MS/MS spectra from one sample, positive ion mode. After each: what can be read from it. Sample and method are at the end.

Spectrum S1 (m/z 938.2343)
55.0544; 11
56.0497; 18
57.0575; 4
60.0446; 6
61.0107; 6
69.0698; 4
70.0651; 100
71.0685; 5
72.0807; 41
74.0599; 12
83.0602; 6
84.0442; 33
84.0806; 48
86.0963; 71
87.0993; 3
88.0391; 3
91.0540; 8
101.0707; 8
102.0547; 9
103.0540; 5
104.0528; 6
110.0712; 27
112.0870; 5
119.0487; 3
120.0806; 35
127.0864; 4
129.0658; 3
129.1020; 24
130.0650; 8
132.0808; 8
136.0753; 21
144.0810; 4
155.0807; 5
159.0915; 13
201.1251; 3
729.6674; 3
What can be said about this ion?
Fragments with one fitting formula: 159.0915 C10H11N2+, 136.0753 C8H10NO+, 132.0808 C9H10N+, 130.0650 C9H8N+, 129.1020 C6H13N2O+, 120.0806 C8H10N+, 112.0870 C5H10N3+, 110.0712 C5H8N3+, 103.0540 C8H7+, 102.0547 C4H8NO2+, 101.0707 C4H9N2O+, 91.0540 C7H7+, 86.0963 C5H12N+, 84.0806 C5H10N+, 84.0442 C4H6NO+, 83.0602 C4H7N2+, 74.0599 C3H8NO+, 72.0807 C4H10N+, 70.0651 C4H8N+, 60.0446 C2H6NO+, 56.0497 C3H6N+, 55.0544 C4H7+. Often a marker: 136.0753 (tyrosine immonium), 120.0806 (phenylalanine immonium), 110.0712 (histidine immonium); isomers are possible. Retention 5.1 min.

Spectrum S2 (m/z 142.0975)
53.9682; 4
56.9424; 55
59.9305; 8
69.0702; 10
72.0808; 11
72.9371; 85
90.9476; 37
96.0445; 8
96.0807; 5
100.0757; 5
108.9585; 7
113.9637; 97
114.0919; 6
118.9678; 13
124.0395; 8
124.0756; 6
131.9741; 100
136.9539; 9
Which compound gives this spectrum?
Reads as inorganic or metal-containing ion. Estimated probability 0.80. Retention 1.7 min.

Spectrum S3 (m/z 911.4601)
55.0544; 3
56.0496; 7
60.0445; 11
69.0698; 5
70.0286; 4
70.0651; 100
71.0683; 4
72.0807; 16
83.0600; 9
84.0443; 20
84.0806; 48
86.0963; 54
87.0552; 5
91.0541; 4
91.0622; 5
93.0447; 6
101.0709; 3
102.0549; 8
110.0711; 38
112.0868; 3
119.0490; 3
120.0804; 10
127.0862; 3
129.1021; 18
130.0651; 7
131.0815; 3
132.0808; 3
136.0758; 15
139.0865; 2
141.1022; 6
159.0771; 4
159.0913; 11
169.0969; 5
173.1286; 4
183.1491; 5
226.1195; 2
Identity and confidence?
Fragments with one fitting formula: 159.0913 C10H11N2+, 141.1022 C7H13N2O+, 136.0758 C8H10NO+, 130.0651 C9H8N+, 129.1021 C6H13N2O+, 120.0804 C8H10N+, 110.0711 C5H8N3+, 102.0549 C4H8NO2+, 93.0447 C5H5N2+, 87.0552 C3H7N2O+, 86.0963 C5H12N+, 84.0806 C5H10N+, 84.0443 C4H6NO+, 83.0600 C4H7N2+, 72.0807 C4H10N+, 70.0651 C4H8N+, 60.0445 C2H6NO+, 56.0496 C3H6N+. Often a marker: 136.0758 (tyrosine immonium), 110.0711 (histidine immonium), 86.0963 (leucine or isoleucine immonium); isomers are possible. Retention 4.8 min.

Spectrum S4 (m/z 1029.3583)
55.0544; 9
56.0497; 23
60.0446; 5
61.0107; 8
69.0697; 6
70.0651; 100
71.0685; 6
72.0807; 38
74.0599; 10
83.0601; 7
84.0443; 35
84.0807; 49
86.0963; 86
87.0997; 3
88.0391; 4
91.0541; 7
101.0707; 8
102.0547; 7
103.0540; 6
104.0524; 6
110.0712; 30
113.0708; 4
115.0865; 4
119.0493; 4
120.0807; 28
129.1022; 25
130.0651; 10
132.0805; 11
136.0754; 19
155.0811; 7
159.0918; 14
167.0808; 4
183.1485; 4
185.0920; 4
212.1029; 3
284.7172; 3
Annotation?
Fragments with one fitting formula: 159.0918 C10H11N2+, 155.0811 C7H11N2O2+, 136.0754 C8H10NO+, 132.0805 C9H10N+, 130.0651 C9H8N+, 129.1022 C6H13N2O+, 120.0807 C8H10N+, 110.0712 C5H8N3+, 103.0540 C8H7+, 102.0547 C4H8NO2+, 101.0707 C4H9N2O+, 91.0541 C7H7+, 86.0963 C5H12N+, 84.0807 C5H10N+, 84.0443 C4H6NO+, 83.0601 C4H7N2+, 74.0599 C3H8NO+, 72.0807 C4H10N+, 70.0651 C4H8N+, 69.0697 C5H9+, 60.0446 C2H6NO+, 56.0497 C3H6N+, 55.0544 C4H7+. Often a marker: 136.0754 (tyrosine immonium), 120.0807 (phenylalanine immonium), 110.0712 (histidine immonium); isomers are possible. Retention 5.1 min.

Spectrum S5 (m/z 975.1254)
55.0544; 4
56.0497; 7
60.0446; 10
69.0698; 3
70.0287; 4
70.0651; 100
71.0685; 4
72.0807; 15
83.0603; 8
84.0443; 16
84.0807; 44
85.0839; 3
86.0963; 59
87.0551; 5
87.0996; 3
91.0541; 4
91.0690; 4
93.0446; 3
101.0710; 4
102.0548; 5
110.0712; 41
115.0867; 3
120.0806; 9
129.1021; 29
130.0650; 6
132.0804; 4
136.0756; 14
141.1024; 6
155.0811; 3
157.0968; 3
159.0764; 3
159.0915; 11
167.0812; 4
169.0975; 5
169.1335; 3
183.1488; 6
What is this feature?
Fragments with one fitting formula: 159.0915 C10H11N2+, 141.1024 C7H13N2O+, 136.0756 C8H10NO+, 130.0650 C9H8N+, 129.1021 C6H13N2O+, 120.0806 C8H10N+, 110.0712 C5H8N3+, 102.0548 C4H8NO2+, 86.0963 C5H12N+, 84.0807 C5H10N+, 84.0443 C4H6NO+, 83.0603 C4H7N2+, 72.0807 C4H10N+, 70.0651 C4H8N+, 60.0446 C2H6NO+, 56.0497 C3H6N+. Often a marker: 110.0712 (histidine immonium), 86.0963 (leucine or isoleucine immonium), 84.0807 (lysine or pipecolate immonium); isomers are possible. Retention 4.8 min.

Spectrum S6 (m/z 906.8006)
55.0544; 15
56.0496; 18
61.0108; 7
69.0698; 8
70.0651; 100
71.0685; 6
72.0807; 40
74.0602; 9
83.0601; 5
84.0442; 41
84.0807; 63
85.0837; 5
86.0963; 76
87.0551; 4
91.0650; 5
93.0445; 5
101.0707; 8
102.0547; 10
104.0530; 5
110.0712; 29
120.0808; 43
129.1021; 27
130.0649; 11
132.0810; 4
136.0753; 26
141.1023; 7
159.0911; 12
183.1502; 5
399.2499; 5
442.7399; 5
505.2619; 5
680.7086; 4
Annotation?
Fragments with one fitting formula: 159.0911 C10H11N2+, 141.1023 C7H13N2O+, 136.0753 C8H10NO+, 130.0649 C9H8N+, 129.1021 C6H13N2O+, 120.0808 C8H10N+, 110.0712 C5H8N3+, 102.0547 C4H8NO2+, 101.0707 C4H9N2O+, 86.0963 C5H12N+, 84.0807 C5H10N+, 84.0442 C4H6NO+, 74.0602 C3H8NO+, 72.0807 C4H10N+, 70.0651 C4H8N+, 69.0698 C5H9+, 56.0496 C3H6N+, 55.0544 C4H7+. Often a marker: 136.0753 (tyrosine immonium), 120.0808 (phenylalanine immonium), 110.0712 (histidine immonium); isomers are possible. Retention 5.1 min.

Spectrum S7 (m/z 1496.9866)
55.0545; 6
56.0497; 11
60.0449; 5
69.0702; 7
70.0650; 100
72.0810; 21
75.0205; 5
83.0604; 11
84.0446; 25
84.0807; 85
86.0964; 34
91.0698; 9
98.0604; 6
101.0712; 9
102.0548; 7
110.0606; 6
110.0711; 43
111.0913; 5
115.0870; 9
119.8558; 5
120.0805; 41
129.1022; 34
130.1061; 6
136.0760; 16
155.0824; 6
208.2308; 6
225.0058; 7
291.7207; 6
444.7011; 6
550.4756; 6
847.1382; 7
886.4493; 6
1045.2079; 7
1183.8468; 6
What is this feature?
Fragments with one fitting formula: 136.0760 C8H10NO+, 129.1022 C6H13N2O+, 120.0805 C8H10N+, 115.0870 C5H11N2O+, 111.0913 C6H11N2+, 110.0711 C5H8N3+, 102.0548 C4H8NO2+, 101.0712 C4H9N2O+, 98.0604 C5H8NO+, 86.0964 C5H12N+, 84.0807 C5H10N+, 84.0446 C4H6NO+, 83.0604 C4H7N2+, 72.0810 C4H10N+, 70.0650 C4H8N+, 69.0702 C5H9+, 56.0497 C3H6N+, 55.0545 C4H7+. Often a marker: 136.0760 (tyrosine immonium), 120.0805 (phenylalanine immonium), 110.0711 (histidine immonium); isomers are possible. Retention 4.9 min.

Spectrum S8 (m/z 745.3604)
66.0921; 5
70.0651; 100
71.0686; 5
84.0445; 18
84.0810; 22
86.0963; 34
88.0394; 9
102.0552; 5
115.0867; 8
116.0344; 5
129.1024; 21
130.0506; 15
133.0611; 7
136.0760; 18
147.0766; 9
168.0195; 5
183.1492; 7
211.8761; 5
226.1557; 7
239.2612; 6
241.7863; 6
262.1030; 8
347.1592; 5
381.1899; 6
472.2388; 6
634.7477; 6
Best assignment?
Fragments with one fitting formula: 147.0766 C5H11N2O3+, 136.0760 C8H10NO+, 129.1024 C6H13N2O+, 116.0344 C4H6NO3+, 115.0867 C5H11N2O+, 102.0552 C4H8NO2+, 88.0394 C3H6NO2+, 86.0963 C5H12N+, 84.0810 C5H10N+, 84.0445 C4H6NO+, 70.0651 C4H8N+. Often a marker: 136.0760 (tyrosine immonium), 86.0963 (leucine or isoleucine immonium), 84.0810 (lysine or pipecolate immonium); isomers are possible. Retention 3.7 min.

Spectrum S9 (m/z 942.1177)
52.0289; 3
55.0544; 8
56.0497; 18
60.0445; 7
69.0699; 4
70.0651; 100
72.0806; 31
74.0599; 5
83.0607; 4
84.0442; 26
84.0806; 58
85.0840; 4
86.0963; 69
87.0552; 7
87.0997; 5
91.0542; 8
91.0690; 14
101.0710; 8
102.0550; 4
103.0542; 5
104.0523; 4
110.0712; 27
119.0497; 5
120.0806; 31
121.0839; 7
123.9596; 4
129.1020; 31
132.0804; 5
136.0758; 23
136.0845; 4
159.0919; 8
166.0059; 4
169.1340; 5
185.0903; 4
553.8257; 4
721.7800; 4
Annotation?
Fragments with one fitting formula: 159.0919 C10H11N2+, 136.0758 C8H10NO+, 132.0804 C9H10N+, 129.1020 C6H13N2O+, 120.0806 C8H10N+, 110.0712 C5H8N3+, 103.0542 C8H7+, 101.0710 C4H9N2O+, 91.0542 C7H7+, 87.0552 C3H7N2O+, 86.0963 C5H12N+, 84.0806 C5H10N+, 84.0442 C4H6NO+, 72.0806 C4H10N+, 70.0651 C4H8N+, 60.0445 C2H6NO+, 56.0497 C3H6N+, 55.0544 C4H7+. Often a marker: 136.0758 (tyrosine immonium), 120.0806 (phenylalanine immonium), 110.0712 (histidine immonium); isomers are possible. Retention 5.0 min.

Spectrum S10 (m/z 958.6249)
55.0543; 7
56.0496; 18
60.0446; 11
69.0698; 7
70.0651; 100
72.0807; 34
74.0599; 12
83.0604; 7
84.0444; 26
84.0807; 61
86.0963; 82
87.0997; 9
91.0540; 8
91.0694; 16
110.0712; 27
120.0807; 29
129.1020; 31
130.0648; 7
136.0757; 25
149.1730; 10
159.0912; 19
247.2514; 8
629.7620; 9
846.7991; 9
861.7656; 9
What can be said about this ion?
Fragments with one fitting formula: 159.0912 C10H11N2+, 136.0757 C8H10NO+, 130.0648 C9H8N+, 129.1020 C6H13N2O+, 120.0807 C8H10N+, 110.0712 C5H8N3+, 91.0540 C7H7+, 86.0963 C5H12N+, 84.0807 C5H10N+, 84.0444 C4H6NO+, 83.0604 C4H7N2+, 74.0599 C3H8NO+, 72.0807 C4H10N+, 70.0651 C4H8N+, 69.0698 C5H9+, 60.0446 C2H6NO+, 56.0496 C3H6N+, 55.0543 C4H7+. Often a marker: 159.0912 (tryptophan immonium), 136.0757 (tyrosine immonium), 120.0807 (phenylalanine immonium); isomers are possible. Retention 5.1 min.

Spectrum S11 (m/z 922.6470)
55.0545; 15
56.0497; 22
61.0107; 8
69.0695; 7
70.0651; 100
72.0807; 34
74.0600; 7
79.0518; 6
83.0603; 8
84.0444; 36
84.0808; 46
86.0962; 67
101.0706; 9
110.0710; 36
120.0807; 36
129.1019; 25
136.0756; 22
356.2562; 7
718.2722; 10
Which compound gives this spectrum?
Fragments with one fitting formula: 136.0756 C8H10NO+, 129.1019 C6H13N2O+, 120.0807 C8H10N+, 110.0710 C5H8N3+, 101.0706 C4H9N2O+, 86.0962 C5H12N+, 84.0808 C5H10N+, 84.0444 C4H6NO+, 83.0603 C4H7N2+, 74.0600 C3H8NO+, 72.0807 C4H10N+, 70.0651 C4H8N+, 69.0695 C5H9+, 56.0497 C3H6N+, 55.0545 C4H7+. Often a marker: 136.0756 (tyrosine immonium), 120.0807 (phenylalanine immonium), 110.0710 (histidine immonium); isomers are possible. Retention 5.0 min.

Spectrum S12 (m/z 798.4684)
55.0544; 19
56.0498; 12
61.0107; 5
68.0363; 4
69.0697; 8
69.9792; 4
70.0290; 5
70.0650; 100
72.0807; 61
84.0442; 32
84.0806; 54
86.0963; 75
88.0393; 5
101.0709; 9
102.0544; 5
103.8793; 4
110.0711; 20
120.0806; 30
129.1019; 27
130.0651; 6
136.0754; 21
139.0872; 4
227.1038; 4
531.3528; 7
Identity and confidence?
Fragments with one fitting formula: 136.0754 C8H10NO+, 130.0651 C9H8N+, 129.1019 C6H13N2O+, 120.0806 C8H10N+, 110.0711 C5H8N3+, 102.0544 C4H8NO2+, 101.0709 C4H9N2O+, 88.0393 C3H6NO2+, 86.0963 C5H12N+, 84.0806 C5H10N+, 84.0442 C4H6NO+, 72.0807 C4H10N+, 70.0650 C4H8N+, 70.0290 C3H4NO+, 69.0697 C5H9+, 56.0498 C3H6N+, 55.0544 C4H7+. Often a marker: 136.0754 (tyrosine immonium), 120.0806 (phenylalanine immonium), 110.0711 (histidine immonium); isomers are possible. Retention 5.0 min.

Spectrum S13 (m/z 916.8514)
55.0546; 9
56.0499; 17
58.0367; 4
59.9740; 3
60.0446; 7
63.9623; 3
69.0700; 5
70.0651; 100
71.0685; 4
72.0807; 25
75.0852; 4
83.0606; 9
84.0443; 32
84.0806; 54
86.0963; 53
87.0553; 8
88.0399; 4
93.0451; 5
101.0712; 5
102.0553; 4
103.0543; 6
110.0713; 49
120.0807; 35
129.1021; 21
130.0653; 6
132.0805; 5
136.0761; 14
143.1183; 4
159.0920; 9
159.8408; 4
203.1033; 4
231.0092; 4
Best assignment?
Fragments with one fitting formula: 159.0920 C10H11N2+, 136.0761 C8H10NO+, 132.0805 C9H10N+, 130.0653 C9H8N+, 129.1021 C6H13N2O+, 120.0807 C8H10N+, 110.0713 C5H8N3+, 103.0543 C8H7+, 101.0712 C4H9N2O+, 93.0451 C5H5N2+, 87.0553 C3H7N2O+, 86.0963 C5H12N+, 84.0806 C5H10N+, 84.0443 C4H6NO+, 83.0606 C4H7N2+, 72.0807 C4H10N+, 70.0651 C4H8N+, 60.0446 C2H6NO+, 56.0499 C3H6N+, 55.0546 C4H7+. Often a marker: 120.0807 (phenylalanine immonium), 110.0713 (histidine immonium), 86.0963 (leucine or isoleucine immonium); isomers are possible. Retention 4.9 min.

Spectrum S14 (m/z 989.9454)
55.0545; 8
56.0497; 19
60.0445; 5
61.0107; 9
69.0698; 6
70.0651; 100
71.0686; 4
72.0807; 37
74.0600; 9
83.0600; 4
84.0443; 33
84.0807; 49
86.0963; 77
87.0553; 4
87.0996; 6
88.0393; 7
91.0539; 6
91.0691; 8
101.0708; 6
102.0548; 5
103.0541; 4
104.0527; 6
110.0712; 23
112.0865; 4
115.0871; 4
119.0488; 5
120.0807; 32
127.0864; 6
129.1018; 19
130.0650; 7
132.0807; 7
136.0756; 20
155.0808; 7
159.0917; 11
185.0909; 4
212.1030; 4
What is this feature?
Fragments with one fitting formula: 159.0917 C10H11N2+, 136.0756 C8H10NO+, 132.0807 C9H10N+, 130.0650 C9H8N+, 129.1018 C6H13N2O+, 127.0864 C6H11N2O+, 120.0807 C8H10N+, 110.0712 C5H8N3+, 102.0548 C4H8NO2+, 101.0708 C4H9N2O+, 91.0539 C7H7+, 88.0393 C3H6NO2+, 86.0963 C5H12N+, 84.0807 C5H10N+, 84.0443 C4H6NO+, 74.0600 C3H8NO+, 72.0807 C4H10N+, 70.0651 C4H8N+, 69.0698 C5H9+, 60.0445 C2H6NO+, 56.0497 C3H6N+, 55.0545 C4H7+. Often a marker: 136.0756 (tyrosine immonium), 120.0807 (phenylalanine immonium), 110.0712 (histidine immonium); isomers are possible. Retention 5.1 min.

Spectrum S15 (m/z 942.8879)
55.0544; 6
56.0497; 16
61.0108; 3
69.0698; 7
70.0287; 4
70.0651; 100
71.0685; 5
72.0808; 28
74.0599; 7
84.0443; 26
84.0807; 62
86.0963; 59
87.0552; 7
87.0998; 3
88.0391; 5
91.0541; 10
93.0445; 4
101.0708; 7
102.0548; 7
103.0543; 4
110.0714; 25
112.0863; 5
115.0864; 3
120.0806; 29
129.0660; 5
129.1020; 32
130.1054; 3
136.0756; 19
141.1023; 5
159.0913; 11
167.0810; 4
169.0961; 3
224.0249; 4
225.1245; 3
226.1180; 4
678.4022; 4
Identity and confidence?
Fragments with one fitting formula: 159.0913 C10H11N2+, 141.1023 C7H13N2O+, 136.0756 C8H10NO+, 129.1020 C6H13N2O+, 120.0806 C8H10N+, 112.0863 C5H10N3+, 110.0714 C5H8N3+, 102.0548 C4H8NO2+, 101.0708 C4H9N2O+, 91.0541 C7H7+, 88.0391 C3H6NO2+, 87.0552 C3H7N2O+, 86.0963 C5H12N+, 84.0807 C5H10N+, 84.0443 C4H6NO+, 74.0599 C3H8NO+, 72.0808 C4H10N+, 70.0651 C4H8N+, 69.0698 C5H9+, 56.0497 C3H6N+, 55.0544 C4H7+. Often a marker: 136.0756 (tyrosine immonium), 120.0806 (phenylalanine immonium), 110.0714 (histidine immonium); isomers are possible. Retention 5.0 min.

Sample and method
Organism: Mus musculus
MS platform: Q Exactive
Material: cecum
Genotype: Baat knockout
Extract: 70% methanol
Dataset: BAAT knockout mouse metabolome
Accession: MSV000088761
